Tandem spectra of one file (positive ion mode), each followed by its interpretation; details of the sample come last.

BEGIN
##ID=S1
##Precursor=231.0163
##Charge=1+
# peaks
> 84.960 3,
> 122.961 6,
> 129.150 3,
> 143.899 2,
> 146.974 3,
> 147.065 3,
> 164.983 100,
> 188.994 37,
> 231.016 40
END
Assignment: Likely inorganic or metal-containing ion. Elutes at 0.7 min.

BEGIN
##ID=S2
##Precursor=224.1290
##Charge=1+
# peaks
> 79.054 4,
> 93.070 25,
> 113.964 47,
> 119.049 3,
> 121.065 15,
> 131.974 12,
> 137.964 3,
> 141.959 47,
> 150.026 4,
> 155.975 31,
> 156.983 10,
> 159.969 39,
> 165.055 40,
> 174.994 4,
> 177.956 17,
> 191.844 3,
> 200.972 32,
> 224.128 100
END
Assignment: Losses from the precursor: C3H9N to 165.055. The ion is C12H18NO3+. Much of the strong signal is not assigned to this ion. Elutes at 2.4 min.

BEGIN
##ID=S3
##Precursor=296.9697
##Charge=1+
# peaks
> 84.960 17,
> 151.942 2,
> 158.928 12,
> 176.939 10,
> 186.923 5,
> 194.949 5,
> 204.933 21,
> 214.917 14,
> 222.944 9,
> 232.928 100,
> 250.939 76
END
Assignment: Likely inorganic or metal-containing ion. Elutes at 3.2 min.

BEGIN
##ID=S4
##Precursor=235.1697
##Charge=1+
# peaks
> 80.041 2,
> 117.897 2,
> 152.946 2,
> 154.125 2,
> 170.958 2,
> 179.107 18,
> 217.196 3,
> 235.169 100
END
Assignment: Losses from the precursor: C4H8 to 179.107. Tentative composition C15H23O2+. Elutes at 3.5 min.

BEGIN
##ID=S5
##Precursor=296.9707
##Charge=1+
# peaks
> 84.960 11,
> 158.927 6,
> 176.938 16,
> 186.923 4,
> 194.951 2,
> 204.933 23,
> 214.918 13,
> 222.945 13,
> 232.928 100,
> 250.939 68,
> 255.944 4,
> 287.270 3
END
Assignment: Likely inorganic or metal-containing ion. Elutes at 3.7 min.

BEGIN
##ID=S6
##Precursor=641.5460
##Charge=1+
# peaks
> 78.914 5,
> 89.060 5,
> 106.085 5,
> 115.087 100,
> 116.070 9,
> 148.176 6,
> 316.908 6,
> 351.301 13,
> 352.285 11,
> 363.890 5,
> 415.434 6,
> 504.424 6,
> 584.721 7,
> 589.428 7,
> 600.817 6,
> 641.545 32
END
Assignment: Ion C37H73N2O6+, likely [M+H]+ of C37H72N2O6; structure open. Elutes at 3.9 min.
Candidates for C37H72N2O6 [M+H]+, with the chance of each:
  12% CCCCCCCCCCCCCC(O)CC(=O)OC(CCCCCCCCCCCCC)CC(=O)NC(CCCN)C(=O)O (in silico)
  5% CC(C)CCCCCCCCCCC(O)CC(=O)OC(CCCCCCCCCCC(C)C)CC(=O)NC(CCCN)C(=O)O (in silico)
  83% other

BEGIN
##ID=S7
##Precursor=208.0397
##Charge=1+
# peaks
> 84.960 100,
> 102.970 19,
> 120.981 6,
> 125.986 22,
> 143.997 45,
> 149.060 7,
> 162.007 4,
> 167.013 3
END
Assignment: Likely inorganic or metal-containing ion. Elutes at 3.9 min.

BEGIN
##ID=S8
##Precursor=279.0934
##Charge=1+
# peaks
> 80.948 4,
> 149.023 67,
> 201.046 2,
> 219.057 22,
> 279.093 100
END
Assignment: The ion is C18H16OP+. A better scan would help confirm this. Elutes at 4.2 min.

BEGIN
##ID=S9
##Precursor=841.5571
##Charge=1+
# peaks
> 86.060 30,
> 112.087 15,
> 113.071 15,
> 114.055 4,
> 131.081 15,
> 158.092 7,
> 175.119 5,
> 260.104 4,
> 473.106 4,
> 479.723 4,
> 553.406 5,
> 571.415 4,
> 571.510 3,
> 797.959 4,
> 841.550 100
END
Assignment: Ion C39H73N10O10+, likely [M+H]+ of C39H72N10O10; structure open. Elutes at 4.8 min.
Candidates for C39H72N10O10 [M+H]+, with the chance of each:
  8% CCCCCCCCCCCCCCCC(=O)NC(CCCN(O)C=O)C(=O)NC(CCCNC(=N)N)C(=O)N(O)CCCC1NC(=O)C(CCCN(O)C=O)NC1=O (in silico)
  3% CC(C)CCCCCCCCCCCCC(=O)NC(CCCN(O)C=O)C(=O)NC(CCCNC(=N)N)C(=O)N(O)CCCC1NC(=O)C(CCCN(O)C=O)NC1=O (in silico)
  89% other

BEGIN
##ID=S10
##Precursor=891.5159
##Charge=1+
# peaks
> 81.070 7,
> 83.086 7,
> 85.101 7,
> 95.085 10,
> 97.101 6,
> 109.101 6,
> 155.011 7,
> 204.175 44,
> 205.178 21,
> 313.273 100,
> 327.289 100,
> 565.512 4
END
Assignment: Fragments with one fitting formula: 97.101 C7H13+, 85.101 C6H13+, 83.086 C6H11+. No formula scored well. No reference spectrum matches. Elutes at 5.2 min.

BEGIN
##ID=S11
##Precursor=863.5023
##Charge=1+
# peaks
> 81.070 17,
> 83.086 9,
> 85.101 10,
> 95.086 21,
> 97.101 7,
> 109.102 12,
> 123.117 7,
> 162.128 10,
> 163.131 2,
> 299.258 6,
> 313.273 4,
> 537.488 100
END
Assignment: Probably PI 33:0, C42H81O13P, as [M+K]+. This ion alone may not settle the call. Elutes at 5.2 min.

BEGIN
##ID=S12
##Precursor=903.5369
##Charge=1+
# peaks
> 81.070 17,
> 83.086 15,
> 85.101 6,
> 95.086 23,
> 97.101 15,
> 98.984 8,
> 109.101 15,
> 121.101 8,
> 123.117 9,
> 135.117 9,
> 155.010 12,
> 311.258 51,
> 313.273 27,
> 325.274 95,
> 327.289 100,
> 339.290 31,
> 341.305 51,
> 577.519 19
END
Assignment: Fragments with one fitting formula: 97.101 C7H13+, 85.101 C6H13+, 83.086 C6H11+. No formula scored well. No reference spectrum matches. Elutes at 5.3 min.

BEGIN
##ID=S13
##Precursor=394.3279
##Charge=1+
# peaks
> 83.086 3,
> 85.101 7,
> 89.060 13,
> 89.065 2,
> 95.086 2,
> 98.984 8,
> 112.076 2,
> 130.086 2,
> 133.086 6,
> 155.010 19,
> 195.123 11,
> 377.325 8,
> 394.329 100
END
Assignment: Tentative composition C22H45NNaO3+. This ion alone may not settle the call. Elutes at 5.3 min.

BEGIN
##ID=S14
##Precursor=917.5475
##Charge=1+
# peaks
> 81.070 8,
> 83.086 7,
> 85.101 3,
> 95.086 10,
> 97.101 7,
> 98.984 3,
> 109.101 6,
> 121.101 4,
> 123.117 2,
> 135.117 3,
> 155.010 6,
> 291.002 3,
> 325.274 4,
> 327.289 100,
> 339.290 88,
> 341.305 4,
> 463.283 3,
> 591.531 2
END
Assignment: Tentative composition C44H87O15P2+. Elutes at 5.4 min.

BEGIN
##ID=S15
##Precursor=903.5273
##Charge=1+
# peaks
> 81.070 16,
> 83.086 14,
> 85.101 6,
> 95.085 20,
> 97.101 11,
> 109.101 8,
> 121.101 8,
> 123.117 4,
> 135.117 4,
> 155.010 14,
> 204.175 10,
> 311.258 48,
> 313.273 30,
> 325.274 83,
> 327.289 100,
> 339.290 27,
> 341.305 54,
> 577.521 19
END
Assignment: Fragments with one fitting formula: 97.101 C7H13+, 85.101 C6H13+, 83.086 C6H11+. No formula scored well. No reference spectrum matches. Elutes at 5.4 min.

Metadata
Mass spectrometer: Q-Exactive
Study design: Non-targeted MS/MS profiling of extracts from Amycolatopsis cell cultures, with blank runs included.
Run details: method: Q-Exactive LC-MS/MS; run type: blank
Title: Amycolatopsis Extracts
